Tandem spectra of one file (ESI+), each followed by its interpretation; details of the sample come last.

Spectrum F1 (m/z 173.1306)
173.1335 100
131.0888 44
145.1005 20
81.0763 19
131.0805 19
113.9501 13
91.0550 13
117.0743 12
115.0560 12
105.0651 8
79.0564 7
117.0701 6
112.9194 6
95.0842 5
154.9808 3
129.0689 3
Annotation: Precursor loses C2H4 to 145.1005, C6H6 to 95.0842. By mass alone: 145.1005 C11H13+. No formula scored well. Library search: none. tR 3.4 min.

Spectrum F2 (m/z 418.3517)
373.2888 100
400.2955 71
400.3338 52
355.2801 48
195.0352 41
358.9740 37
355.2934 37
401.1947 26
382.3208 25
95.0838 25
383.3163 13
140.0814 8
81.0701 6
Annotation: Precursor loses H2O + NH3 to 383.3163. By mass alone: 140.0814 C6H10N3O+, 81.0701 C6H9+. No formula scored well. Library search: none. tR 1.4 min.

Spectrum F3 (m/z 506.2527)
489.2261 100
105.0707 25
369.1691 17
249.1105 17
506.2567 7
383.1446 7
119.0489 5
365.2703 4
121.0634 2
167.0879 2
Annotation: Best ion formula, uncertain: C30H36NO6+. tR 1.6 min.
Peak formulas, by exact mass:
- 105.0707 = C8H9+
- 119.0489 = C8H7O+
- 369.1691 = C22H25O5+
- 489.2261 = C30H33O6+
- 506.2567 = precursor

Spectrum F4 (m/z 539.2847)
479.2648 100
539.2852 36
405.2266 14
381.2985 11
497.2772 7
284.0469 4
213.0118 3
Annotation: Precursor loses C2H4O2 to 479.2648. Tentative formulas, best first: C28H43O10+ (92% of fragment height). The first would be C28H42O10 as [M+H]+. Assuming C28H43O10+: assigned ions: 497.2772 C26H41O9+, 479.2648 C26H39O8+, 405.2266 C23H33O6+. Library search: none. tR 3.7 min.

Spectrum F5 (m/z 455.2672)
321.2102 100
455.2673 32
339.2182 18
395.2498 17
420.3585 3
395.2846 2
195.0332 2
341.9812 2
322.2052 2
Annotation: Tentative formulas, best first: C21H45O6P2+ (88% of fragment height). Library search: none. tR 3.0 min.

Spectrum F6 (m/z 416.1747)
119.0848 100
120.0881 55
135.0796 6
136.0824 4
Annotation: By mass alone: 119.0848 C9H11+. No formula scored well. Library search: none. tR 0.6 min.

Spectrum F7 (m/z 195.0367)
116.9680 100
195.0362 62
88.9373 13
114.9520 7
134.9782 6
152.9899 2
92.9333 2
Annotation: Likely inorganic or metal-containing ion. tR 0.1 min.

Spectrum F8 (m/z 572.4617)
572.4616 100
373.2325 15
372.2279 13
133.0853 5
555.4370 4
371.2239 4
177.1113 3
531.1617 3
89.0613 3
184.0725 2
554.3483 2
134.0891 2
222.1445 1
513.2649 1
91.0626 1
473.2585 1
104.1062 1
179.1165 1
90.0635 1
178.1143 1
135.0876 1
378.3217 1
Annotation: Precursor loses NH3 to 555.4370. By mass alone: 104.1062 C5H14NO+. No formula scored well. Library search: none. tR 2.1 min.

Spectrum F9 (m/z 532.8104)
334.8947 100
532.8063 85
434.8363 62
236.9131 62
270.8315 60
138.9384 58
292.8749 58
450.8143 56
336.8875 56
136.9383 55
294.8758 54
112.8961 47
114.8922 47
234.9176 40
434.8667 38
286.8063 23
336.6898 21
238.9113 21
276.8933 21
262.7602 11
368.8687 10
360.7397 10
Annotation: Likely inorganic or metal-containing ion. tR 0.4 min.

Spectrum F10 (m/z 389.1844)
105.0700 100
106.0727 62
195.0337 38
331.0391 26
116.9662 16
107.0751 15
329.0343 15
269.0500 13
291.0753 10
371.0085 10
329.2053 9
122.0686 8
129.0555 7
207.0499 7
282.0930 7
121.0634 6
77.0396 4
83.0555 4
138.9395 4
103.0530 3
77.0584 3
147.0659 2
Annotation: By mass alone: 129.0555 C6H9O3+, 105.0700 C8H9+. No formula scored well. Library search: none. tR 0.5 min.

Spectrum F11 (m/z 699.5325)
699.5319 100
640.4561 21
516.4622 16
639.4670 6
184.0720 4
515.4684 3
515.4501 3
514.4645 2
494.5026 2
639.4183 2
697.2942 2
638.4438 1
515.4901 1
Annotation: Best ion formula, uncertain: C37H75N2NaO6P+. The selected precursor is its M+2 isotope peak. tR 5.3 min.

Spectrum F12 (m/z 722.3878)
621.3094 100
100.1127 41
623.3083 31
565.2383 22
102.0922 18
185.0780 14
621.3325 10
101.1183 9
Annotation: By mass alone: 102.0922 C5H12NO+, 100.1127 C6H14N+. No formula scored well. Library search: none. tR 4.9 min.

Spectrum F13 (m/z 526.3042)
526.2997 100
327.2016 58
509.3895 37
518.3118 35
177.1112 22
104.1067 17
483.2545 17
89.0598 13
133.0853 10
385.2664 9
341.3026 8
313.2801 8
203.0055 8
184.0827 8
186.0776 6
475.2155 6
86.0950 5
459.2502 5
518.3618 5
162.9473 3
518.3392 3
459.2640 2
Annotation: By mass alone: 104.1067 C5H14NO+, 89.0598 C4H9O2+. No formula scored well. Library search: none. tR 1.7 min.

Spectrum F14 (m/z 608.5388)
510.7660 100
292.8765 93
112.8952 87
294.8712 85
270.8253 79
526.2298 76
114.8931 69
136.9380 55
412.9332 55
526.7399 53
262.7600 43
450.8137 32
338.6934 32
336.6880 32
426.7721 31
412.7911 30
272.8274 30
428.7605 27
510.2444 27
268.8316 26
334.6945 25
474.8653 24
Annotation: Likely inorganic or metal-containing ion. tR 0.4 min.

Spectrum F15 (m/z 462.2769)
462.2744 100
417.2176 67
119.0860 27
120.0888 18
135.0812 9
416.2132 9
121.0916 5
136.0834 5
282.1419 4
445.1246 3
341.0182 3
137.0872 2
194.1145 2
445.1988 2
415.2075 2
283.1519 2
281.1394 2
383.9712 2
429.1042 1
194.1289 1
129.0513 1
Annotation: By mass alone: 135.0812 C9H11O+, 119.0860 C9H11+. No formula scored well. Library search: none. tR 0.8 min.

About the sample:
Organism: Homo sapiens
Clinical group: healthy control
Method: positive mode QTOF
Material: fasted plasma
Study: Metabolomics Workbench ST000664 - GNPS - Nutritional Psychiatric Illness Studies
Keywords: Metabolomics Workbench, ST000664, MS analysis
